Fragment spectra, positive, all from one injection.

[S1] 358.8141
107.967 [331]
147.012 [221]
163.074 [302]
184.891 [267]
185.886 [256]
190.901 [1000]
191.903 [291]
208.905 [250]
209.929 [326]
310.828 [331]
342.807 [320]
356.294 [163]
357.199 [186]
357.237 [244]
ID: Reads as inorganic or metal-containing ion. Retention 568 s.

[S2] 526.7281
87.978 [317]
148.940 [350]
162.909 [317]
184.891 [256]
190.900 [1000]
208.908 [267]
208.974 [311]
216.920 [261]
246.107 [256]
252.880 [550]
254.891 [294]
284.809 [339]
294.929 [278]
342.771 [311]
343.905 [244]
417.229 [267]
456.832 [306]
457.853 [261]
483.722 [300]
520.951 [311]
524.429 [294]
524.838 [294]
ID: Reads as inorganic or metal-containing ion. Retention 570 s.

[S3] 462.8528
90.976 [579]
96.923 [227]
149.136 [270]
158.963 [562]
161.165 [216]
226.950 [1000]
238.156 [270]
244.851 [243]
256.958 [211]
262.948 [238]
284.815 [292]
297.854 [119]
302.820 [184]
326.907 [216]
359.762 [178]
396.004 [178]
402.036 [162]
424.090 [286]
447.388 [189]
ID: Reads as inorganic or metal-containing ion. Retention 571 s.

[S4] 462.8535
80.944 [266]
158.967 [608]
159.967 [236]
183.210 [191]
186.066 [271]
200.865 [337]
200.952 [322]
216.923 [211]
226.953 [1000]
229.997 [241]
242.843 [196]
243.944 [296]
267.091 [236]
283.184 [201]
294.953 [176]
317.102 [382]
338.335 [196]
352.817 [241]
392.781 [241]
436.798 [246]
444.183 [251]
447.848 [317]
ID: Reads as inorganic or metal-containing ion. Retention 575 s.

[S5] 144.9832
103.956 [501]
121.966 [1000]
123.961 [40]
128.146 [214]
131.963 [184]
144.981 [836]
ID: Probably not a sample metabolite as such: iron adduct ion, FeC3H7NO2+. A better scan would help confirm this. Retention 576 s.

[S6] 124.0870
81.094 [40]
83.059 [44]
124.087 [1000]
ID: Composition C6H10N3+; not identified further. A better scan would help confirm this. Retention 576 s.

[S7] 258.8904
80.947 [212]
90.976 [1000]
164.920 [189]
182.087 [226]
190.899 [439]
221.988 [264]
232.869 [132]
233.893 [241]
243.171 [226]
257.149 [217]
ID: Reads as inorganic or metal-containing ion. Retention 577 s.

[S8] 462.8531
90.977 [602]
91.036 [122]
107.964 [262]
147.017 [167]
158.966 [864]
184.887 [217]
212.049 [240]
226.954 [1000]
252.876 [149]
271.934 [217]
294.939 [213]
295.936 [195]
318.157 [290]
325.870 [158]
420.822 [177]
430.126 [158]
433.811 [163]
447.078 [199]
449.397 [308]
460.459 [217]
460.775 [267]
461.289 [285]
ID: Reads as inorganic or metal-containing ion. Retention 579 s.

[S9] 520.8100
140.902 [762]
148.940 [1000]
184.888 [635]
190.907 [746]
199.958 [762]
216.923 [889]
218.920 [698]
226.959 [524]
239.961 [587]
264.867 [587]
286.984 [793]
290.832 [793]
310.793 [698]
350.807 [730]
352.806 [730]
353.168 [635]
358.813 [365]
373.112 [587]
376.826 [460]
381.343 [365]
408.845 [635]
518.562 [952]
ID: Reads as inorganic or metal-containing ion. Retention 580 s.

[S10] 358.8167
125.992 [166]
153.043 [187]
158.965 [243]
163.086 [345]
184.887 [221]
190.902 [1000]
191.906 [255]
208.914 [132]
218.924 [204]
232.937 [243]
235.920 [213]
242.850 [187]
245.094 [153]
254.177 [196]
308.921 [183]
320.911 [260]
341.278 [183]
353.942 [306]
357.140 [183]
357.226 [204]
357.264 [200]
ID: Reads as inorganic or metal-containing ion. Retention 581 s.

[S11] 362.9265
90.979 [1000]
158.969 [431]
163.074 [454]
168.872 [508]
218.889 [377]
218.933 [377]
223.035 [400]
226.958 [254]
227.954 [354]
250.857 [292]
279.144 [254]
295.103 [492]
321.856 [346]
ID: Reads as inorganic or metal-containing ion. Retention 587 s.

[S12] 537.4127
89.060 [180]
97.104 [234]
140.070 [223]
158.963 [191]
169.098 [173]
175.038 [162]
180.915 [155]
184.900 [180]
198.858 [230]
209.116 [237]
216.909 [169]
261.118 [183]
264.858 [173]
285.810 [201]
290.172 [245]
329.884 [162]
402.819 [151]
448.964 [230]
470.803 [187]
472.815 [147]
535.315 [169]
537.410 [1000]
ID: Not annotated. Retention 588 s.

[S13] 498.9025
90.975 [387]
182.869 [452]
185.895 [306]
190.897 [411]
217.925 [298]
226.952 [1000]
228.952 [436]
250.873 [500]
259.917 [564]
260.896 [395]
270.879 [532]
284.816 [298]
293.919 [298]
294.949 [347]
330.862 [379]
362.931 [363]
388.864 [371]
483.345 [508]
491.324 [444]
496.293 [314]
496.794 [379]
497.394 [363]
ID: Reads as inorganic or metal-containing ion. Retention 592 s.

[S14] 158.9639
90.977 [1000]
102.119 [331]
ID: Reads as inorganic or metal-containing ion. A better scan would help confirm this. Retention 593 s.

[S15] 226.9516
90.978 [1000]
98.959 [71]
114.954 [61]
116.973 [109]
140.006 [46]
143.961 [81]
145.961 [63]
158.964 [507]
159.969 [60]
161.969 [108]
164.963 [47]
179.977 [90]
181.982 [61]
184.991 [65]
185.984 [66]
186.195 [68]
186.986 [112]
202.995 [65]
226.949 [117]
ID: Reads as inorganic or metal-containing ion. Retention 594 s.

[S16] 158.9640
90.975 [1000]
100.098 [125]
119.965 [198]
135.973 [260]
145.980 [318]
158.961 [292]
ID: Reads as inorganic or metal-containing ion. Retention 595 s.

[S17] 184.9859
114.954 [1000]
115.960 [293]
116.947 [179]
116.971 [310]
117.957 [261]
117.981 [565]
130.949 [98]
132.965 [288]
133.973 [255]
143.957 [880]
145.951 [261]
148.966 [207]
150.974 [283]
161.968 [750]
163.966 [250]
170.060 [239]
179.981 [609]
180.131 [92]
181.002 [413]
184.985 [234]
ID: Reads as inorganic or metal-containing ion. Retention 595 s.

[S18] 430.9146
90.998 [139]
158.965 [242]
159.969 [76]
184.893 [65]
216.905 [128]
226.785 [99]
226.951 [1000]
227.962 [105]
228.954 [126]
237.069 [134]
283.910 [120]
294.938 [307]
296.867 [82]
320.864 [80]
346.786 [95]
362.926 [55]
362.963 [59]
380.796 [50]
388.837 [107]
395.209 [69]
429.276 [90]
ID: Reads as inorganic or metal-containing ion. Retention 595 s.

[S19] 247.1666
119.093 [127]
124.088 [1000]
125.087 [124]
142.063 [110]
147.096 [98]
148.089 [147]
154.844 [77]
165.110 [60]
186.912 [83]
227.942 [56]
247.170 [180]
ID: Ion formula probably C11H23N2O4+. A better scan would help confirm this. Retention 597 s.
Assigned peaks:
  148.089 C10H12O+•

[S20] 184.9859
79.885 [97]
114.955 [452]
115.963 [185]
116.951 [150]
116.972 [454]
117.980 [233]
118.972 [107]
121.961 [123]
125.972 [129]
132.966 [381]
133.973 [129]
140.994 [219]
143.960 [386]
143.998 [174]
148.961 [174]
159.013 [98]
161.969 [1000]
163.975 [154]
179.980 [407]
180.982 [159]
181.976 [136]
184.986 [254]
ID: Reads as inorganic or metal-containing ion. Retention 597 s.

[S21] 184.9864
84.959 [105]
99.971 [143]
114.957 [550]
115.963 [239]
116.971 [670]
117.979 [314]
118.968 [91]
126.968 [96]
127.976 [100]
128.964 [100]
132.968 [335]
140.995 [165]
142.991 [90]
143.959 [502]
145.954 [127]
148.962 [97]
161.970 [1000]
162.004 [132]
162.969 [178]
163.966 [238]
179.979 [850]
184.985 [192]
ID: Reads as inorganic or metal-containing ion. Retention 598 s.

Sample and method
Species: Homo sapiens
Acquired on: maXis
Study design: Skin swabs from a single volunteer were collected at psoriasis lesions and at nearby healthy skin to compare skin metabolites. The design is a pilot observational comparison of lesional versus healthy skin, with blanks and empty swabs.
Material: skin swab
Clinical group: healthy
Extract: ethanol-water (1:1)
Method: C18 reverse phase, ESI positive, maXis
Study: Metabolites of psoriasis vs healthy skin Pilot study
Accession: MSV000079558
